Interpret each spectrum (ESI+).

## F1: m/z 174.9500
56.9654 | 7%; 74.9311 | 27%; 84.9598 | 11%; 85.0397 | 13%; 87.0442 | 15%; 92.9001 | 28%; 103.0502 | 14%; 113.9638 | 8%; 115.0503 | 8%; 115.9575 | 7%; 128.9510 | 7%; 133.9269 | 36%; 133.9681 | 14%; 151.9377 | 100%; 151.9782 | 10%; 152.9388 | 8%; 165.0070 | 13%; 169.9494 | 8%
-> Reads as inorganic or metal-containing ion. tR 0.3 min.

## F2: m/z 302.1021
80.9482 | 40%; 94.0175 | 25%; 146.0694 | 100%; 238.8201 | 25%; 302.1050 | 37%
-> C11H21NNaO5S+; most likely C11H21NO5S as [M+Na]+. No structure assigned. Another ion of the same compound would help confirm this. tR 1.8 min.

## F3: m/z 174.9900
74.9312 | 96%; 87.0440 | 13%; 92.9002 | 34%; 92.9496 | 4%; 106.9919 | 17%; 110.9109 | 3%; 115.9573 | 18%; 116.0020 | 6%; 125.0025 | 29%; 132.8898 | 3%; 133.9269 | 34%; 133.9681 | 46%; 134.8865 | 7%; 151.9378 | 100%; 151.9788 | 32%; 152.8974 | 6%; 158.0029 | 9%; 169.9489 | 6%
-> Reads as inorganic or metal-containing ion. tR 2.1 min.

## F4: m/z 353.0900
65.9137 | 5%; 70.0739 | 5%; 80.9480 | 34%; 108.0441 | 8% <C6H6NO+>; 134.0599 | 8% <C8H8NO+>; 155.0689 | 11% <C6H9N3O2+•>; 156.0768 | 14% <C6H10N3O2+>; 198.0223 | 12% <C8H8NO3S+>; 299.6753 | 7%; 353.0921 | 100% <C14H17N4O5S+ (precursor)>
-> Ion formula probably C14H17N4O5S+. tR 2.7 min.

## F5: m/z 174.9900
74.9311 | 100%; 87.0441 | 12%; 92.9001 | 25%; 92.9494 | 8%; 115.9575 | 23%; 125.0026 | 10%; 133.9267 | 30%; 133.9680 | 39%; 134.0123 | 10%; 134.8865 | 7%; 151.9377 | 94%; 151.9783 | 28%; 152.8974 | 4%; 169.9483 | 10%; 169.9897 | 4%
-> Reads as inorganic or metal-containing ion. tR 2.7 min.

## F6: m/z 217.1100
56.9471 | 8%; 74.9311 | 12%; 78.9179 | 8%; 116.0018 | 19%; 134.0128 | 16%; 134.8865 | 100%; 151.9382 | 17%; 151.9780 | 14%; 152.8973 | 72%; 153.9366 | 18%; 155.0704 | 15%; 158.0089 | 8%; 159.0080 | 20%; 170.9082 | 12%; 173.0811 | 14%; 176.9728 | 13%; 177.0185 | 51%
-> Unknown. tR 3.1 min.

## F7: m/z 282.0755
73.0289 | 8% <C3H5O2+>; 74.9313 | 34%; 87.0440 | 8%; 89.0596 | 17%; 109.1221 | 9%; 176.0083 | 10%; 198.0916 | 34% <C13H12NO+>; 210.0910 | 10% <C14H12NO+>; 221.0105 | 8%; 222.0311 | 9%; 225.7837 | 9%; 238.0864 | 41% <C15H12NO2+>; 241.2719 | 8%; 254.8359 | 12%; 282.0761 | 100% <C16H12NO4+ (precursor)>
-> C16H12NO4+; most likely C16H11NO4 as [M+H]+. No structure assigned. tR 3.1 min.

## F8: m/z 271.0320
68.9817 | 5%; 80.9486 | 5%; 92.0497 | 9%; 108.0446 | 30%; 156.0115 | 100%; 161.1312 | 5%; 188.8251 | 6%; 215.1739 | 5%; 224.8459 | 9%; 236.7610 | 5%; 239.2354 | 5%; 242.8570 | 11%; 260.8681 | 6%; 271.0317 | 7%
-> Not annotated. tR 3.2 min.

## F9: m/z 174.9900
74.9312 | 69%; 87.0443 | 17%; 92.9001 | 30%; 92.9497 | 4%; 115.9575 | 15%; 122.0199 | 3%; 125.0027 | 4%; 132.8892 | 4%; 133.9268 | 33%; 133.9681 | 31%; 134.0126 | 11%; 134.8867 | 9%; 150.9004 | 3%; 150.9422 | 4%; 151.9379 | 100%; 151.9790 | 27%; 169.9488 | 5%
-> Reads as inorganic or metal-containing ion. tR 3.3 min.

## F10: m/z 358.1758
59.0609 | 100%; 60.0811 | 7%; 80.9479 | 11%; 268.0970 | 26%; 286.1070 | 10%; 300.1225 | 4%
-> Formula candidates: C19H24N3O4+ 0.87. Top candidate: [M+H]+ of C19H23N3O4. If C19H24N3O4+: peaks explained: 286.1070 C16H16NO4+, 268.0970 C16H14NO3+, 60.0811 C3H10N+, 59.0609 C2H7N2+. tR 3.5 min.

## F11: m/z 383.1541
80.9480 | 63%; 82.9451 | 9%; 109.1473 | 6%; 124.0874 | 50% <C6H10N3+>; 167.1187 | 6% <C9H15N2O+>; 181.0886 | 31%; 196.1123 | 100%; 197.1200 | 58% <C14H15N+•>; 198.1278 | 29% <C14H16N+>; 200.1070 | 28% <C13H14NO+>; 204.0437 | 77%; 212.1069 | 27% <C14H14NO+>; 232.7980 | 8%; 269.0994 | 7% <C17H17OS+>; 363.7002 | 6%; 383.1545 | 75% <C20H23N4O2S+ (precursor)>
-> C20H23N4O2S+; most likely C20H22N4O2S as [M+H]+. No structure assigned. Class: Benzene and substituted derivatives. tR 3.9 min.

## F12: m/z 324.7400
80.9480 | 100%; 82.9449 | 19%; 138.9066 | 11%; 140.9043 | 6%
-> Reads as inorganic or metal-containing ion. tR 5.3 min.

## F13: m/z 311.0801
62.0145 | 5%; 69.9795 | 5%; 73.0286 | 5% <C3H5O2+>; 80.9482 | 25%; 82.9451 | 37%; 92.0496 | 6% <C6H6N+>; 108.0445 | 27% <C6H6NO+>; 127.0502 | 6% <C5H7N2O2+>; 128.8553 | 6%; 156.0115 | 61% <C6H6NO2S+>; 156.0771 | 91% <C6H10N3O2+>; 159.9690 | 7%; 218.0226 | 7% <C6H8N3O4S+>; 270.2790 | 10%; 311.0804 | 100% <C12H15N4O4S+ (precursor)>
-> Likely Sulfadimethoxine, COc1cc(NS(=O)(=O)c2ccc(N)cc2)nc(OC)n1 or a close isomer (C12H14N4O4S, [M+H]+). Class: Benzene and substituted derivatives. tR 5.7 min.
Chance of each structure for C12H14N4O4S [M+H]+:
- Sulfadimethoxine, COc1cc(NS(=O)(=O)c2ccc(N)cc2)nc(OC)n1 (0.35)
- Sulfadoxine, COc1ncnc(NS(=O)(=O)c2ccc(N)cc2)c1OC (0.12)
- sulphamoprine, COc1cc(OC)nc(NS(=O)(=O)c2ccc(N)cc2)n1 (0.08)
- not listed (0.45)

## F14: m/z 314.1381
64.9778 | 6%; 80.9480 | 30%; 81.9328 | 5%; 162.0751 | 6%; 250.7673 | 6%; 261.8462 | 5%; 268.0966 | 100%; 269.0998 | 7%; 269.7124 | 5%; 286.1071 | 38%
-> Precursor loses C2H4 to 286.1071, C2H6O to 268.0966. Formula candidates: C18H20NO4+ 0.80. Top candidate: [M+H]+ of C18H19NO4. If C18H20NO4+: assigned ions: 286.1071 C16H16NO4+, 268.0966 C16H14NO3+. tR 7.4 min.

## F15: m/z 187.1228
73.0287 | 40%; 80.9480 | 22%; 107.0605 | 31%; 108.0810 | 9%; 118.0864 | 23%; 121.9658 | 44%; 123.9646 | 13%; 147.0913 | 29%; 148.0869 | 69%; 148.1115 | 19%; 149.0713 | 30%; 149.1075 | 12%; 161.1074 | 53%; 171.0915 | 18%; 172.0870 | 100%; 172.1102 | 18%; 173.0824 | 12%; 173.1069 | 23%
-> No confident match or formula. tR 8.2 min.

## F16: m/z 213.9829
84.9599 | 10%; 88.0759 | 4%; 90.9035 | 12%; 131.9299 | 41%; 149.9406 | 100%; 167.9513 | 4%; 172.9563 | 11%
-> Reads as inorganic or metal-containing ion. tR 9.2 min.

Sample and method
Instrument: Q Exactive
Preparation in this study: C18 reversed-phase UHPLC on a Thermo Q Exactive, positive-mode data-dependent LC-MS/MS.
Sample metadata: run type: standard; method: C18 reversed-phase UHPLC, Q Exactive, positive mode; material: standard mix
Dataset: EMP 500 Metabolomics
Tags: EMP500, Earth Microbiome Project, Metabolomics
